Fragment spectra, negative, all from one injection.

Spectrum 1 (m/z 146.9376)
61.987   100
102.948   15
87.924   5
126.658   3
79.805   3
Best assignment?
Likely inorganic or metal-containing ion. This scan alone may not settle the call. The spectrum may be mixed. tR 0.7 min. Collision energy 30.

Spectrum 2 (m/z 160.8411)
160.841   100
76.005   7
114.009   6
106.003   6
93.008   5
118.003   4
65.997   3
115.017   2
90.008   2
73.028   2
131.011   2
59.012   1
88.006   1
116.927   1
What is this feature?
Likely inorganic or metal-containing ion. This scan alone may not settle the call. tR 0.7 min. Collision energy 30.

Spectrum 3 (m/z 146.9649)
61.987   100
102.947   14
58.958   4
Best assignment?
Likely inorganic or metal-containing ion. This scan alone may not settle the call. tR 0.7 min. Collision energy 30.

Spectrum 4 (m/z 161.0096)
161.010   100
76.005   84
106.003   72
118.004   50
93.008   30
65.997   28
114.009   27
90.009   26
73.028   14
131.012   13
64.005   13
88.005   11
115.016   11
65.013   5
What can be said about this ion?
Precursor loses HNCO to 118.004. Low-mass fragments fit 73.028 C3H5O2-. No formula scored well. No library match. tR 0.8 min. Collision energy 30.

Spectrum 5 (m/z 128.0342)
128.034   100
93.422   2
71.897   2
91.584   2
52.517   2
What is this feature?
Best ion formula, uncertain: C5H6NO3-. This scan alone may not settle the call. tR 0.8 min. Collision energy 30.

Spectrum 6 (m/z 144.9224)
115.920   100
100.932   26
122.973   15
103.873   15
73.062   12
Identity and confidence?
Likely inorganic or metal-containing ion. tR 0.8 min. Collision energy 30.

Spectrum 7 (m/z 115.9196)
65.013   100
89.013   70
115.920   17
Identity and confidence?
Likely inorganic or metal-containing ion. This scan alone may not settle the call. The spectrum may be mixed. tR 0.8 min. Collision energy 30.

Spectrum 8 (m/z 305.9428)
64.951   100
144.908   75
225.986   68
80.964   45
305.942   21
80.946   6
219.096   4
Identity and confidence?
Likely inorganic or metal-containing ion. tR 0.8 min. Collision energy 30.

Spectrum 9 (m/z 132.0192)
65.013   100 <C3HN2- (loss of C3HNO)>
77.013   35 <C4HN2- (loss of C2HNO)>
132.020   27 <precursor>
65.997   19 <C3NO- (loss of C3H2N2)>
50.002   8 <C3N- (loss of C3H2N2O)>
Which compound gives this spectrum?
Likely formula C6H3N3O ([M-H]-, ion C6H2N3O-). tR 0.8 min. Collision energy 30.
Candidates for C6H3N3O [M-H]-, with the chance of each: 2-oxopropane-1,1,3-tricarbonitrile, N#CCC(=O)C(C#N)C#N 10%; 2-(iminomethylidene)-3-oxopentanedinitrile, N#CCC(=O)C(=C=N)C#N 5%; imidazo[4,5-c]pyridin-4-one, O=C1N=CC=C2N=CN=C12 5%; none of these 80%

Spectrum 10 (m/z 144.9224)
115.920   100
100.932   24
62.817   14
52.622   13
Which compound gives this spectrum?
Likely inorganic or metal-containing ion. tR 0.8 min. Collision energy 30.

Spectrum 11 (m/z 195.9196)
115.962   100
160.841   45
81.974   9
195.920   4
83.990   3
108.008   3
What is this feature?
Likely inorganic or metal-containing ion. The spectrum may be mixed. tR 0.8 min. Collision energy 30.

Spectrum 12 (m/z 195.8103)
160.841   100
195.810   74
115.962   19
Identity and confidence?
Likely inorganic or metal-containing ion. This scan alone may not settle the call. tR 0.9 min. Collision energy 30.

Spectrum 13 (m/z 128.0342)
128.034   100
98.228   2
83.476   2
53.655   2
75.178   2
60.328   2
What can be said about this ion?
Best ion formula, uncertain: C5H6NO3-. This scan alone may not settle the call. tR 0.9 min. Collision energy 30.

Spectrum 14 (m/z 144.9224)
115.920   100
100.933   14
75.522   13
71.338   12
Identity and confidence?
Likely inorganic or metal-containing ion. tR 0.9 min. Collision energy 30.

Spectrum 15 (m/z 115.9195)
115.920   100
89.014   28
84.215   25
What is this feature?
Likely inorganic or metal-containing ion. This scan alone may not settle the call. tR 0.9 min. Collision energy 30.

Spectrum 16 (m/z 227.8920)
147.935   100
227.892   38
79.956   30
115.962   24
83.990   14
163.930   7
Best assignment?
Likely inorganic or metal-containing ion. tR 0.9 min. Collision energy 30.

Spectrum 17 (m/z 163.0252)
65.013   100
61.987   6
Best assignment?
Best ion formula, uncertain: C5H7O6-. This ion alone may not settle the call. Some main peaks are unassigned, so the spectrum may be mixed. The spectrum may be mixed. tR 0.9 min. Collision energy 30.

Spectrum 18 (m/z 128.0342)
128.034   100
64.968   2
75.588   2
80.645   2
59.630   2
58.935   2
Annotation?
Best ion formula, uncertain: C5H6NO3-. This scan alone may not settle the call. tR 0.9 min. Collision energy 30.

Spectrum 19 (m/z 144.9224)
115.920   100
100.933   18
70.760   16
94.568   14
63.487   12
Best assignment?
Likely inorganic or metal-containing ion. tR 0.9 min. Collision energy 30.

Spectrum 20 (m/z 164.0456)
91.029   100 <C5H3N2- (loss of C2H3NO2)>
65.013   40 <C3HN2- (loss of C4H5NO2)>
66.017   29
66.011   5
127.869   4
61.987   4
147.044   3
Annotation?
Best ion formula, uncertain: C7H6N3O2-. This ion alone may not settle the call. tR 0.9 min. Collision energy 30.

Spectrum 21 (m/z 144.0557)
144.056   100 <precursor>
129.033   71
105.968   18
68.054   17
91.029   16 <C5H3N2- (loss of C3H3N)>
Annotation?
Likely formula C8H7N3 ([M-H]-, ion C8H6N3-). This scan alone may not settle the call. tR 1.0 min. Collision energy 30.

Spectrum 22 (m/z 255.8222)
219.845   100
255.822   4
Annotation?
Likely inorganic or metal-containing ion. This scan alone may not settle the call. tR 1.0 min. Collision energy 30.

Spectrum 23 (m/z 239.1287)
223.028   100
195.139   98 <C12H19O2- (loss of CO2)>
154.063   29 <C8H10O3-•>
167.143   9 <C11H19O- (loss of C2O3)>
239.129   7 <precursor>
91.021   7
101.060   5 <C5H9O2->
Best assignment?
Likely formula C13H20O4 ([M-H]-, ion C13H19O4-). tR 1.0 min. Collision energy 30.
Candidates for C13H20O4 [M-H]-, with the chance of each: CC(C)CC(=O)C1=C(O)C(CC(C)C)OC1=O 20%; none of these 80%

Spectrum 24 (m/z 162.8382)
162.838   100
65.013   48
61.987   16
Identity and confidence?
Likely inorganic or metal-containing ion. This scan alone may not settle the call. tR 1.0 min. Collision energy 30.

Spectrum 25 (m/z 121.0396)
121.039   100 <precursor>
94.029   66 <C5H4NO- (loss of HCN)>
80.013   18 <C4H2NO- (loss of C2H3N)>
65.997   3 <C3NO- (loss of C3H5N)>
Identity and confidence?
Likely formula C6H6N2O ([M-H]-, ion C6H5N2O-). tR 1.0 min. Collision energy 30.

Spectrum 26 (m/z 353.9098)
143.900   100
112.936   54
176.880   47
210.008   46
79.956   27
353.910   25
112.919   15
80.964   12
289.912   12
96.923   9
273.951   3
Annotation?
Likely inorganic or metal-containing ion. tR 1.0 min. Collision energy 30.

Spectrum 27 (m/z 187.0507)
159.055   100 <C9H7N2O- (loss of CO)>
187.051   44 <precursor>
141.867   15
159.878   8
125.096   7
61.987   4
65.997   4
144.044   3
What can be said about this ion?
Best ion formula, uncertain: C10H7N2O2-. tR 1.0 min. Collision energy 30.

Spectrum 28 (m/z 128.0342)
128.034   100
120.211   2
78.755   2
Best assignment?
Best ion formula, uncertain: C5H6NO3-. This scan alone may not settle the call. tR 1.0 min. Collision energy 30.

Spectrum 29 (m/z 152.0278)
125.017   100 <C5H5N2S- (loss of HCN)>
152.027   35 <precursor>
Annotation?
Likely formula C6H7N3S ([M-H]-, ion C6H6N3S-). tR 1.0 min. Collision energy 30.

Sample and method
Organism: Arabidopsis thaliana
Instrument: Thermo Q Exactive HF hybrid Orbitrap
Sample: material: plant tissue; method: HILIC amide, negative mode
Study: Arabidopsis Nit1 knockout metabolomics
Accession: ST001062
